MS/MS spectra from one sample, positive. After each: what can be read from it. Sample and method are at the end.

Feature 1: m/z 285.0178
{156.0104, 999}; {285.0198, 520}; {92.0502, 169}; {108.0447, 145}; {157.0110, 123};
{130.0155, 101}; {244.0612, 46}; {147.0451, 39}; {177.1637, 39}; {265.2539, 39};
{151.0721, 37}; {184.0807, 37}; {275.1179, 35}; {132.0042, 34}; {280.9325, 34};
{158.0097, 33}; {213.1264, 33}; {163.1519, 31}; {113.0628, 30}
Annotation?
By mass alone: 108.0447 C6H6NO+, 92.0502 C6H6N+. Elutes at 152 s.

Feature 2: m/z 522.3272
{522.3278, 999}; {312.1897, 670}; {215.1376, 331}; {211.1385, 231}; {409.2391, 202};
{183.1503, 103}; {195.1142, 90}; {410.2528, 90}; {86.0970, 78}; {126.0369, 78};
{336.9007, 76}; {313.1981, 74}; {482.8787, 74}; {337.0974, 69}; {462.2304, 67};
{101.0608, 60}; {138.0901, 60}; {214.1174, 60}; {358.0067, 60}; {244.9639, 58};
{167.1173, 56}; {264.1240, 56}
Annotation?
Likely formula C26H43N5O6 ([M+H]+, ion C26H44N5O6+). Class: Polypeptides. A better scan would help confirm this. Estimated probability 0.90. Elutes at 150 s.
Possible structures for C26H43N5O6 [M+H]+ (probability): CCC(C)C(N)C(=O)N1CCCC1C(=O)N1CCCC1C(=O)N1CCCC1C(=O)NC(C(=O)O)C(C)C (in silico), p=7%; CC(C)CC(N)C(=O)N1CCCC1C(=O)N1CCCC1C(=O)N1CCCC1C(=O)NC(C(=O)O)C(C)C (in silico), p=6%; other, p=87%
Fragment ions: 86.0970 C5H12N+; 138.0901 C8H12NO+; 167.1173 C9H15N2O+; 211.1385 C6H19N4O4+; 214.1174 C9H16N3O3+; 215.1376 C10H19N2O3+; 312.1897 C15H26N3O4+; 522.3278 C26H44N5O6+ (precursor)

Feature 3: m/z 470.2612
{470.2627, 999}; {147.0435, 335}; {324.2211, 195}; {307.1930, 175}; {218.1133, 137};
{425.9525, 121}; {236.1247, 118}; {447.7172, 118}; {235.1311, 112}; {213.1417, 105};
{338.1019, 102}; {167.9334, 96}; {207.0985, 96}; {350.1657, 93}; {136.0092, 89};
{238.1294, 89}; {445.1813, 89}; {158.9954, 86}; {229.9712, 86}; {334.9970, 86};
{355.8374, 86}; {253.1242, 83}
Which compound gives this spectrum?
Best ion formula, uncertain: C26H36N3O5+. A better scan would help confirm this. Elutes at 163 s.

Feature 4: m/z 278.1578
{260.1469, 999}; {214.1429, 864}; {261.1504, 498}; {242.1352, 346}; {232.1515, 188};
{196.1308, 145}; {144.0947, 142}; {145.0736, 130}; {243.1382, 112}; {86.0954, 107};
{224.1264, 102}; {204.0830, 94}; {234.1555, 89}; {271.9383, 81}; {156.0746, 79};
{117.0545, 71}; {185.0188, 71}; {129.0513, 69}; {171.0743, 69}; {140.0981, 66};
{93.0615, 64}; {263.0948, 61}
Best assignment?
Best ion formula, uncertain: C12H24NO6+. A better scan would help confirm this. Estimated probability 0.68. Elutes at 32 s.
Fragment ions: 86.0954 C5H12N+ (loss of C7H12O6); 117.0545 C5H9O3+ (loss of C7H15NO3); 196.1308 C11H18NO2+ (loss of CH6O4); 214.1429 C11H20NO3+ (loss of CH2O2 + H2O); 224.1264 C12H18NO3+ (loss of 3 H2O); 232.1515 C11H22NO4+ (loss of CH2O2); 260.1469 C12H22NO5+ (loss of H2O)

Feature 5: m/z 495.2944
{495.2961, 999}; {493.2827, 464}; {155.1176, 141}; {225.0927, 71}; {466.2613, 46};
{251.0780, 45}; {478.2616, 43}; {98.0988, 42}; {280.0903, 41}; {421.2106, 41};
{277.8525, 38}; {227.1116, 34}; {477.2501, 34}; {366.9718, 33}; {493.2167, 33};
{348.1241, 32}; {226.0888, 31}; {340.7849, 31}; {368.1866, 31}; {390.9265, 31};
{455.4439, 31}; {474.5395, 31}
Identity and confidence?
Best ion formula, uncertain: C28H39N4O4+. A better scan would help confirm this. Elutes at 141 s.

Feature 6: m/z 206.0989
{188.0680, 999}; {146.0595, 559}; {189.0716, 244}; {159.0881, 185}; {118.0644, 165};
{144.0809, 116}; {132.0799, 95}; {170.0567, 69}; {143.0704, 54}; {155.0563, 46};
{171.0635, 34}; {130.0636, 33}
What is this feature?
By mass alone: 144.0809 C10H10N+, 132.0799 C9H10N+, 118.0644 C8H8N+. Elutes at 57 s.

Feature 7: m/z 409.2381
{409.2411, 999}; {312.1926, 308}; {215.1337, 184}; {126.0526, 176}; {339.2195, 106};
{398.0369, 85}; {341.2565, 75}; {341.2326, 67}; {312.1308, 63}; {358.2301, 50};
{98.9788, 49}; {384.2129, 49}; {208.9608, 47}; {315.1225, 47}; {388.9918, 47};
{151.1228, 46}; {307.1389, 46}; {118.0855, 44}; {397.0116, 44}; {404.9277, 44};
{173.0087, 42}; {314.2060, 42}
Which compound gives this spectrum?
By mass alone: 151.1228 C9H15N2+, 118.0855 C5H12NO2+. Elutes at 99 s.

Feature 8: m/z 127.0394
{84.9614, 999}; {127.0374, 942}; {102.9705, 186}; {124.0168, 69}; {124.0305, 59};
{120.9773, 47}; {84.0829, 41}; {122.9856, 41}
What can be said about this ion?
Reads as inorganic or metal-containing ion. Estimated probability 0.80. Elutes at 80 s.

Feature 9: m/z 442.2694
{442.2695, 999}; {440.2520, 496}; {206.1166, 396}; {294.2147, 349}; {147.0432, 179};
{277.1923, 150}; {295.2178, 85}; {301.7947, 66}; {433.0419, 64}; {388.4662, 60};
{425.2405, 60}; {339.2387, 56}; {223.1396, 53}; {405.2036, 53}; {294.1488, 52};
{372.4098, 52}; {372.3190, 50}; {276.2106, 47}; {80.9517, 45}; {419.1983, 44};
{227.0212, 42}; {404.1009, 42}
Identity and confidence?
Best ion formula, uncertain: C25H36N3O4+. A better scan would help confirm this. Estimated probability 0.78. Elutes at 155 s.
Fragment ions: 147.0432 C9H7O2+; 206.1166 C12H16NO2+; 277.1923 C21H25+ (loss of C4H11N3O4); 294.1488 C19H20NO2+ (loss of C6H16N2O2); 294.2147 C16H28N3O2+ (loss of C9H8O2); 425.2405 C25H33N2O4+ (loss of NH3); 442.2695 C25H36N3O4+ (precursor)

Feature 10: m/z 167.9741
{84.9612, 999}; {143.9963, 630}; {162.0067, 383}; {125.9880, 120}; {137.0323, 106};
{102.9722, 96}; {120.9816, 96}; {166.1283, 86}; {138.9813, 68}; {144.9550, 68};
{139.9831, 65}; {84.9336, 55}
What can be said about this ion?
Reads as inorganic or metal-containing ion. Estimated probability 0.80. Elutes at 69 s.

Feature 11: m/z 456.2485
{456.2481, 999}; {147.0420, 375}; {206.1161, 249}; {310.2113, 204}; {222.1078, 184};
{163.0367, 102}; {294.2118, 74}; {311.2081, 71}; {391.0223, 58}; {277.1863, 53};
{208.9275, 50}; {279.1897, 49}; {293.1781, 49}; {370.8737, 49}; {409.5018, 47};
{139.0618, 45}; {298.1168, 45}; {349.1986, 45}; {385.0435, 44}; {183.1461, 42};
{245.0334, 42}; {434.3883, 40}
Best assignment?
Likely formula C25H33N3O5 ([M+H]+, ion C25H34N3O5+). Estimated probability 0.84. Elutes at 151 s.
Possible structures for C25H33N3O5 [M+H]+ (probability): O=C(C=Cc1ccc(O)cc1)NCCCCNCCCNC(=O)CCc1ccc(O)c(O)c1 (in silico), p=9%; O=C(C=Cc1ccc(O)c(O)c1)NCCCCNCCCNC(=O)CCc1ccc(O)cc1 (in silico), p=9%; NCCCNCCCCN(C(=O)C=Cc1ccc(O)cc1)C(=O)CCc1ccc(O)c(O)c1, p=6%; other, p=76%
Fragment ions: 206.1161 C12H16NO2+; 222.1078 C7H16N3O5+; 279.1897 C12H27N2O5+ (loss of C13H7N); 298.1168 C16H16N3O3+ (loss of C9H18O2); 310.2113 C16H28N3O3+ (loss of C9H6O2); 349.1986 C20H29O5+ (loss of C5H5N3); 456.2481 C25H34N3O5+ (precursor)

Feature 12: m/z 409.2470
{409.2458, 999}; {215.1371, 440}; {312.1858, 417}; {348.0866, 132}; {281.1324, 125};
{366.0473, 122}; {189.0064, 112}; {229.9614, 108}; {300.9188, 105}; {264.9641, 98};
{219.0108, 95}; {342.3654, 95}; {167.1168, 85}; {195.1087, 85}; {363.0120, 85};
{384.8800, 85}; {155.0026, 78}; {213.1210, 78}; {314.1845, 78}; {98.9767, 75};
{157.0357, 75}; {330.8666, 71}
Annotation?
Best ion formula, uncertain: C20H33N4O5+. A better scan would help confirm this. Elutes at 99 s.

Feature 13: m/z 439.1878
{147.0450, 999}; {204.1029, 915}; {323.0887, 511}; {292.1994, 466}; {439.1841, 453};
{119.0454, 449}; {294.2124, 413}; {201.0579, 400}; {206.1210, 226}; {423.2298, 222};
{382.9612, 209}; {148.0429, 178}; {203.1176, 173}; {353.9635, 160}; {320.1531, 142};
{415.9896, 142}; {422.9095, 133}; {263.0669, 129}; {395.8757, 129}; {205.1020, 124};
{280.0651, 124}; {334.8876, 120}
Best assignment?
Best ion formula, uncertain: C24H27N2O6+. A better scan would help confirm this. Elutes at 164 s.

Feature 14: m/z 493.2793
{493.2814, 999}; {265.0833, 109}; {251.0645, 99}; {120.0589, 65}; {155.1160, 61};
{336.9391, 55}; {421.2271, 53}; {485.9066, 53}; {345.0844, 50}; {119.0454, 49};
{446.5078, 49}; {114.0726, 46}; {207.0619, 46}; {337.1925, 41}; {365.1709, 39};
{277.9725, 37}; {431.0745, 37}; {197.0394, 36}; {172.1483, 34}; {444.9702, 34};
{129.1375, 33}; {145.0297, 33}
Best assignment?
Best ion formula, uncertain: C28H37N4O4+. A better scan would help confirm this. Elutes at 146 s.

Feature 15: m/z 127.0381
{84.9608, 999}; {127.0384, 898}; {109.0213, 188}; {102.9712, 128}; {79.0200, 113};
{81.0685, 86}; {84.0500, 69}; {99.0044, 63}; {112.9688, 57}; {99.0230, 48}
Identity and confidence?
Best ion formula, uncertain: C6H7O3+. A better scan would help confirm this. Much of the strong signal is not assigned to this ion. Elutes at 40 s.

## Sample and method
Species: Homo sapiens
Acquired on: impact
Extract: ethanol-water (9:1)
Method: C18 reverse phase, ESI positive, Maxis Impact HD
Time: day 18
Clinical group: healthy
Material: feces
Data set: Malawi Legume Study
